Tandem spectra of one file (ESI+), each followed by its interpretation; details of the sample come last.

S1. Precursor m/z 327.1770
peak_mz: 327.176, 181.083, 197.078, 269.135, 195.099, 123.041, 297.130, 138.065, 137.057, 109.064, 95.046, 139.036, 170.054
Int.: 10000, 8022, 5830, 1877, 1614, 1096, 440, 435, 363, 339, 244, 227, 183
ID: Best ion formula, uncertain: C15H28NaO6+. Observed at 5.4 min.
Assigned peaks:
327.176 = precursor
297.130 = C13H22NaO6+
269.135 = C12H22NaO5+
197.078 = C8H14NaO4+
195.099 = C9H16NaO3+
181.083 = C8H14NaO3+
137.057 = C6H10NaO2+
109.064 = C7H9O+

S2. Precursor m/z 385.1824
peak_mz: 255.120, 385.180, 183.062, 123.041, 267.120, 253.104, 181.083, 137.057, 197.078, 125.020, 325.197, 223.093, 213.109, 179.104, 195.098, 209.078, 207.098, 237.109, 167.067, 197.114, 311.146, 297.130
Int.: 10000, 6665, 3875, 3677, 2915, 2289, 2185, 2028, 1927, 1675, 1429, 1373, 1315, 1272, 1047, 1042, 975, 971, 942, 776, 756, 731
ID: Best ion formula, uncertain: C17H30NaO8+. Observed at 5.4 min.
Assigned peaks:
385.180 = precursor
267.120 = C12H20NaO5+
255.120 = C11H20NaO5+
253.104 = C11H18NaO5+
237.109 = C11H18NaO4+
223.093 = C10H16NaO4+
213.109 = C9H18NaO4+
209.078 = C9H14NaO4+
207.098 = C10H16NaO3+
197.114 = C9H18NaO3+
197.078 = C8H14NaO4+
195.098 = C9H16NaO3+
183.062 = C7H12NaO4+
181.083 = C8H14NaO3+
179.104 = C9H16NaO2+
167.067 = C7H12NaO3+
137.057 = C6H10NaO2+
125.020 = C4H6NaO3+

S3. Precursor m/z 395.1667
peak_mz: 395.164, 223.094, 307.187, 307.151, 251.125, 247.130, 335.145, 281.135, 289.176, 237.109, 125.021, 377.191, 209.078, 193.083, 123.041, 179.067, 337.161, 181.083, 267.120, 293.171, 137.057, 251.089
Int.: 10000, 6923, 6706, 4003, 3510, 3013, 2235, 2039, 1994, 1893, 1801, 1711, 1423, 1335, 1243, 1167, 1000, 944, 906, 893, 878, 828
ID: Likely formula C18H28O8 ([M+Na]+, ion C18H28NaO8+). Observed at 4.9 min.
Assigned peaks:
395.164 = precursor
337.161 = C16H26NaO6+
335.145 = C16H24NaO6+
307.187 = C16H28NaO4+
307.151 = C15H24NaO5+
293.171 = C15H26NaO4+
289.176 = C16H26NaO3+
281.135 = C13H22NaO5+
267.120 = C12H20NaO5+
251.125 = C12H20NaO4+
247.130 = C13H20NaO3+
237.109 = C11H18NaO4+
223.094 = C10H16NaO4+
209.078 = C9H14NaO4+
193.083 = C9H14NaO3+
181.083 = C8H14NaO3+
179.067 = C8H12NaO3+
137.057 = C6H10NaO2+
125.021 = C4H6NaO3+

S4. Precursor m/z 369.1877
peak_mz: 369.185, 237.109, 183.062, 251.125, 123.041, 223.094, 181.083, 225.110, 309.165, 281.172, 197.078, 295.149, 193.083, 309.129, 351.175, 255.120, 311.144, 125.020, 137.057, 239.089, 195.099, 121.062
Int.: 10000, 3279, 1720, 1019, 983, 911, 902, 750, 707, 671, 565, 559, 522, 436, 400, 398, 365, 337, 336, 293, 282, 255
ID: Likely formula C17H30O7 ([M+Na]+, ion C17H30NaO7+). A better scan would help confirm this. Observed at 5.0 min.
Assigned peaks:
369.185 = precursor
351.175 = C17H28NaO6+
311.144 = C14H24NaO6+
309.165 = C15H26NaO5+
309.129 = C14H22NaO6+
295.149 = C14H24NaO5+
255.120 = C11H20NaO5+
251.125 = C12H20NaO4+
239.089 = C10H16NaO5+
237.109 = C11H18NaO4+
223.094 = C10H16NaO4+
197.078 = C8H14NaO4+
195.099 = C9H16NaO3+
193.083 = C9H14NaO3+
183.062 = C7H12NaO4+
181.083 = C8H14NaO3+
137.057 = C6H10NaO2+
125.020 = C4H6NaO3+
121.062 = C6H10NaO+

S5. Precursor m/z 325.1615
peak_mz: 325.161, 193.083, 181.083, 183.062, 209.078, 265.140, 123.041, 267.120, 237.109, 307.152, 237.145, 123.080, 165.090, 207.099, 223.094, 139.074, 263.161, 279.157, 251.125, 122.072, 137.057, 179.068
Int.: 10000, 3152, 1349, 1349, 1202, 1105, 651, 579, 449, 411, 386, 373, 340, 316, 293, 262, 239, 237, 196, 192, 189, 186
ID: Likely formula C15H26O6 ([M+Na]+, ion C15H26NaO6+). Observed at 5.1 min.
Assigned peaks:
325.161 = precursor
307.152 = C15H24NaO5+
279.157 = C14H24NaO4+
265.140 = C13H22NaO4+
263.161 = C14H24NaO3+
237.145 = C12H22NaO3+
237.109 = C11H18NaO4+
223.094 = C10H16NaO4+
209.078 = C9H14NaO4+
207.099 = C10H16NaO3+
193.083 = C9H14NaO3+
183.062 = C7H12NaO4+
181.083 = C8H14NaO3+
179.068 = C8H12NaO3+
165.090 = C10H13O2+
139.074 = C8H11O2+
137.057 = C6H10NaO2+

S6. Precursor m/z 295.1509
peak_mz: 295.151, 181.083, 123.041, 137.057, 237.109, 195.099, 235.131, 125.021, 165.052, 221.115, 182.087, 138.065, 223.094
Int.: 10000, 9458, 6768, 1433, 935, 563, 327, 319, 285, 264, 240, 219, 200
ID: Best ion formula, uncertain: C14H24NaO5+. Observed at 5.0 min.
Assigned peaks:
295.151 = precursor
237.109 = C11H18NaO4+
195.099 = C9H16NaO3+
181.083 = C8H14NaO3+
137.057 = C6H10NaO2+

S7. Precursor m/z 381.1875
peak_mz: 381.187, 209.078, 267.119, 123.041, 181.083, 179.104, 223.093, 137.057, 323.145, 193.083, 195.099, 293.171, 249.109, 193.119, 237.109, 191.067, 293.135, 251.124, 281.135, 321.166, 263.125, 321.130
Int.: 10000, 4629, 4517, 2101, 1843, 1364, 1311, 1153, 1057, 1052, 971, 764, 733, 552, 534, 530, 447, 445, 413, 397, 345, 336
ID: Likely formula C18H30O7 ([M+Na]+, ion C18H30NaO7+). Observed at 5.2 min.
Assigned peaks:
381.187 = precursor
323.145 = C15H24NaO6+
321.166 = C16H26NaO5+
321.130 = C15H22NaO6+
293.171 = C15H26NaO4+
281.135 = C13H22NaO5+
267.119 = C12H20NaO5+
263.125 = C13H20NaO4+
251.124 = C12H20NaO4+
249.109 = C12H18NaO4+
237.109 = C11H18NaO4+
223.093 = C10H16NaO4+
209.078 = C9H14NaO4+
195.099 = C9H16NaO3+
193.119 = C10H18NaO2+
193.083 = C9H14NaO3+
191.067 = C9H12NaO3+
181.083 = C8H14NaO3+
179.104 = C9H16NaO2+
137.057 = C6H10NaO2+

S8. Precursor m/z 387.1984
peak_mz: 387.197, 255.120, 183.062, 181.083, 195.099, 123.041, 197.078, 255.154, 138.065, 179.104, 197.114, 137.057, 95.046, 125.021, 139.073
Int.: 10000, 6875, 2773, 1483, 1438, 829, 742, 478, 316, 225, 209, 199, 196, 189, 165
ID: Likely formula C17H32O8 ([M+Na]+, ion C17H32NaO8+). Likely class: Fatty Acyls. Observed at 4.9 min.
Assigned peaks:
387.197 = precursor
255.154 = C12H24NaO4+
255.120 = C11H20NaO5+
197.078 = C8H14NaO4+
195.099 = C9H16NaO3+
183.062 = C7H12NaO4+
181.083 = C8H14NaO3+

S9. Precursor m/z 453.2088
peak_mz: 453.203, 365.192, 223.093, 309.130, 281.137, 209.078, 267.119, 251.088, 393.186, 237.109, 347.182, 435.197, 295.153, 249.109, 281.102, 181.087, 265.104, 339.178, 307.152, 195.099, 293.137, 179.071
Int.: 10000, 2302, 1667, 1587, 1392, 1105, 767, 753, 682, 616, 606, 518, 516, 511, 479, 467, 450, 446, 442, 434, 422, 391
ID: Mass differences fit H2O to 435.197, C2H4O2 to 393.186, C6H10O4 to 307.152. Formula candidates: C21H34NaO9+, score 0.12. Observed at 5.3 min.

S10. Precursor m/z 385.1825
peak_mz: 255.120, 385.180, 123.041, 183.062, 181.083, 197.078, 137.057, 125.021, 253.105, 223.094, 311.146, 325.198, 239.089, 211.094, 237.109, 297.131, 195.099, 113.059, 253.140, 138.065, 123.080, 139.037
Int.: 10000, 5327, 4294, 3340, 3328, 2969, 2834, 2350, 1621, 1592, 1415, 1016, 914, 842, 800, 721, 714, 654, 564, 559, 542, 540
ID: Best ion formula, uncertain: C17H30NaO8+. Observed at 5.5 min.
Assigned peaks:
385.180 = precursor
255.120 = C11H20NaO5+
253.140 = C12H22NaO4+
253.105 = C11H18NaO5+
239.089 = C10H16NaO5+
237.109 = C11H18NaO4+
223.094 = C10H16NaO4+
211.094 = C9H16NaO4+
197.078 = C8H14NaO4+
195.099 = C9H16NaO3+
183.062 = C7H12NaO4+
181.083 = C8H14NaO3+
139.037 = C5H8NaO3+
137.057 = C6H10NaO2+
125.021 = C4H6NaO3+
113.059 = C6H9O2+

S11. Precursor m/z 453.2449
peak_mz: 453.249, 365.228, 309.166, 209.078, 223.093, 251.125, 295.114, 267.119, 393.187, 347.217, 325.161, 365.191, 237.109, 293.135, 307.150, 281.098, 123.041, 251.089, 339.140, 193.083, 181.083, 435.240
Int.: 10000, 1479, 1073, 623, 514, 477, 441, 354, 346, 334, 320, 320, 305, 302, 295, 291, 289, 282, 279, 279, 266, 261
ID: Formula candidates: C22H38NaO8+, score 0.15. Observed at 5.5 min.

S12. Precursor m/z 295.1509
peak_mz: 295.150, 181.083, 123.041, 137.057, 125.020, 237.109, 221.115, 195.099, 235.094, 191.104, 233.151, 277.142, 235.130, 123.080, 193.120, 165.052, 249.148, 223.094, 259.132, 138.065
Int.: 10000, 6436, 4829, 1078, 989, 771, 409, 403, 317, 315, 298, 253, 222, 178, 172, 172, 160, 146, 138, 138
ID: Best ion formula, uncertain: C16H23O5+. May be an in-source fragment. Much of the strong signal is not assigned to this ion. Observed at 4.9 min.

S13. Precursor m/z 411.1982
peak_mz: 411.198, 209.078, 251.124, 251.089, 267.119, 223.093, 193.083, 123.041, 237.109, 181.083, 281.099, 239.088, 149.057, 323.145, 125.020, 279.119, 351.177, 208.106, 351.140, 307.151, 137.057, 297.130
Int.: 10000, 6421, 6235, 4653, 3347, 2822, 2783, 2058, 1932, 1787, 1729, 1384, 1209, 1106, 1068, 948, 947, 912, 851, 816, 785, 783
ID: Mass differences fit C2H4O2 to 351.177. Formula candidates: C19H32NaO8+, score 0.33. Observed at 5.2 min.

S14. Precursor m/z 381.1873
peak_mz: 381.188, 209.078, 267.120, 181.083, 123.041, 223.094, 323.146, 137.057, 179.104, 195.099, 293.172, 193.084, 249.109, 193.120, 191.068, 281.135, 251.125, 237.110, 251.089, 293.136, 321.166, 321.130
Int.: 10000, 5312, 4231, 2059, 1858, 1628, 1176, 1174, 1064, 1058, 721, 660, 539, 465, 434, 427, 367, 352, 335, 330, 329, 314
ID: Likely formula C18H30O7 ([M+Na]+, ion C18H30NaO7+). Observed at 5.2 min.
Assigned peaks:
381.188 = precursor
321.166 = C16H26NaO5+
321.130 = C15H22NaO6+
251.125 = C12H20NaO4+
251.089 = C11H16NaO5+
249.109 = C12H18NaO4+
223.094 = C10H16NaO4+
209.078 = C9H14NaO4+
195.099 = C9H16NaO3+
193.120 = C10H18NaO2+
193.084 = C9H14NaO3+
191.068 = C9H12NaO3+
181.083 = C8H14NaO3+
179.104 = C9H16NaO2+
137.057 = C6H10NaO2+

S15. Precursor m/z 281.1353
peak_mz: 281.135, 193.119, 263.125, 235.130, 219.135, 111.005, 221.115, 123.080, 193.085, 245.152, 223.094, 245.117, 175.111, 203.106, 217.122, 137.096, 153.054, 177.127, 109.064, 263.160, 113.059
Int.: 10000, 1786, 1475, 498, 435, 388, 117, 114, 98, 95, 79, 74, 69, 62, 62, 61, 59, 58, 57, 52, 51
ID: Likely formula C13H22O5 ([M+Na]+, ion C13H22NaO5+). Observed at 5.2 min.
Assigned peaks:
281.135 = precursor
263.125 = C13H20NaO4+
235.130 = C12H20NaO3+
223.094 = C10H16NaO4+
219.135 = C12H20NaO2+
193.119 = C10H18NaO2+
193.085 = C11H13O3+
111.005 = C3H4NaO3+

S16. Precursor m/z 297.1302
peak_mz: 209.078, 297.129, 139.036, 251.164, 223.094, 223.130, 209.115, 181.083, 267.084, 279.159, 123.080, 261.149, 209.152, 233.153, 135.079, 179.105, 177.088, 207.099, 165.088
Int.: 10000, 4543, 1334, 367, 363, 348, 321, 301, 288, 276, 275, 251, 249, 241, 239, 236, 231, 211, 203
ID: Likely formula C13H22O6 ([M+Na]+, ion C13H22NaO6+). Observed at 5.2 min.
Assigned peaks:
297.129 = precursor
209.078 = C9H14NaO4+
139.036 = C5H8NaO3+

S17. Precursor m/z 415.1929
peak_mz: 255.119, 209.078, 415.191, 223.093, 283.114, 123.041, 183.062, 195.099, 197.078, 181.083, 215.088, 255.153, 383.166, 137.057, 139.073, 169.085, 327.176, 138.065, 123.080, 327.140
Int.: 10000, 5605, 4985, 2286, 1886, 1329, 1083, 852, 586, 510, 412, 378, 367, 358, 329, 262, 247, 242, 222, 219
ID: Likely formula C18H32O9 ([M+Na]+, ion C18H32NaO9+). Observed at 5.0 min.
Assigned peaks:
415.191 = precursor
283.114 = C12H20NaO6+
255.119 = C11H20NaO5+
223.093 = C10H16NaO4+
215.088 = C8H16NaO5+
209.078 = C9H14NaO4+
197.078 = C8H14NaO4+
195.099 = C9H16NaO3+
183.062 = C7H12NaO4+
181.083 = C8H14NaO3+

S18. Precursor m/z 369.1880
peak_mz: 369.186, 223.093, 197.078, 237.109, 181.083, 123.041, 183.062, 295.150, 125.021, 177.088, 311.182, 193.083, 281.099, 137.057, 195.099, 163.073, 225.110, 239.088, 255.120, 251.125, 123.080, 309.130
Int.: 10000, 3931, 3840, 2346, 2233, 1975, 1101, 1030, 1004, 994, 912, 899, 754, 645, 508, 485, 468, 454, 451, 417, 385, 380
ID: Likely formula C17H30O7 ([M+Na]+, ion C17H30NaO7+). A better scan would help confirm this. Observed at 5.3 min.
Assigned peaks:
369.186 = precursor
311.182 = C15H28NaO5+
309.130 = C14H22NaO6+
295.150 = C14H24NaO5+
281.099 = C12H18NaO6+
255.120 = C11H20NaO5+
251.125 = C12H20NaO4+
239.088 = C10H16NaO5+
237.109 = C11H18NaO4+
223.093 = C10H16NaO4+
197.078 = C8H14NaO4+
195.099 = C9H16NaO3+
193.083 = C9H14NaO3+
183.062 = C7H12NaO4+
181.083 = C8H14NaO3+
177.088 = C9H14NaO2+
163.073 = C8H12NaO2+
137.057 = C6H10NaO2+
125.021 = C4H6NaO3+

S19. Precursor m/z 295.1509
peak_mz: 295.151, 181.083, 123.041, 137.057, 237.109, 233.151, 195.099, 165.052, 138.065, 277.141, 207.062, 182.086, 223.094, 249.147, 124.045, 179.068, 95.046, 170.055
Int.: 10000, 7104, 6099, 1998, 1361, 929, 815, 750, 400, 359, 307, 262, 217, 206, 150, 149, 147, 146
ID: Best ion formula, uncertain: C14H24NaO5+. Observed at 5.2 min.
Assigned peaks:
295.151 = precursor
277.141 = C14H22NaO4+
237.109 = C11H18NaO4+
233.151 = C13H22NaO2+
207.062 = C9H12NaO4+
195.099 = C9H16NaO3+
181.083 = C8H14NaO3+
165.052 = C7H10NaO3+
137.057 = C6H10NaO2+

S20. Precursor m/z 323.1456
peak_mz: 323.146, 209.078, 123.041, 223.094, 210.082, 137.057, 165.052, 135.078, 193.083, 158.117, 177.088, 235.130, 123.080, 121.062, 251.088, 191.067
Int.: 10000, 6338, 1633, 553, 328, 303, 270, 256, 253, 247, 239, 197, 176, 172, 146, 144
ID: Likely formula C15H24O6 ([M+Na]+, ion C15H24NaO6+). Observed at 5.4 min.
Assigned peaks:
323.146 = precursor
223.094 = C10H16NaO4+
209.078 = C9H14NaO4+
165.052 = C7H10NaO3+
137.057 = C6H10NaO2+
135.078 = C7H12NaO+

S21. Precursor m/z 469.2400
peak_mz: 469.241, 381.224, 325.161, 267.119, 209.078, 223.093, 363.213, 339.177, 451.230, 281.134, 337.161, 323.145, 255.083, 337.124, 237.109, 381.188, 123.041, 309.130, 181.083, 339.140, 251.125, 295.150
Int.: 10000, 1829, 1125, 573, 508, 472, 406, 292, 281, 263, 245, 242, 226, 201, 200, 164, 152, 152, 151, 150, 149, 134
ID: Likely formula C22H38O9 ([M+Na]+, ion C22H38NaO9+). Observed at 4.9 min.
Assigned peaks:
469.241 = precursor
451.230 = C22H36NaO8+
339.140 = C15H24NaO7+
337.161 = C16H26NaO6+
337.124 = C15H22NaO7+
325.161 = C15H26NaO6+
323.145 = C15H24NaO6+
309.130 = C14H22NaO6+
295.150 = C14H24NaO5+
281.134 = C13H22NaO5+
267.119 = C12H20NaO5+
255.083 = C10H16NaO6+
251.125 = C12H20NaO4+
237.109 = C11H18NaO4+
223.093 = C10H16NaO4+
209.078 = C9H14NaO4+
181.083 = C8H14NaO3+

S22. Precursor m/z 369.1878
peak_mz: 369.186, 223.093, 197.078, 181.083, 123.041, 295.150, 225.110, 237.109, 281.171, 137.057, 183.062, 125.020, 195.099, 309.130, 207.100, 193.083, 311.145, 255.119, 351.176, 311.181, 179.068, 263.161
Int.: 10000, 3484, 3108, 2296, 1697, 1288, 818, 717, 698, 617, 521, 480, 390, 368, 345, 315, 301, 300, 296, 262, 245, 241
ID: Likely formula C17H30O7 ([M+Na]+, ion C17H30NaO7+). Observed at 5.2 min.
Assigned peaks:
369.186 = precursor
351.176 = C17H28NaO6+
311.181 = C15H28NaO5+
311.145 = C14H24NaO6+
309.130 = C14H22NaO6+
295.150 = C14H24NaO5+
281.171 = C14H26NaO4+
255.119 = C11H20NaO5+
237.109 = C11H18NaO4+
223.093 = C10H16NaO4+
207.100 = C10H16NaO3+
197.078 = C8H14NaO4+
195.099 = C9H16NaO3+
193.083 = C9H14NaO3+
183.062 = C7H12NaO4+
181.083 = C8H14NaO3+
179.068 = C8H12NaO3+
137.057 = C6H10NaO2+
125.020 = C4H6NaO3+

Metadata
MS platform: LTQ Orbitrap Elite
Run details: material: sea spray aerosol on filter; run type: standard
Title: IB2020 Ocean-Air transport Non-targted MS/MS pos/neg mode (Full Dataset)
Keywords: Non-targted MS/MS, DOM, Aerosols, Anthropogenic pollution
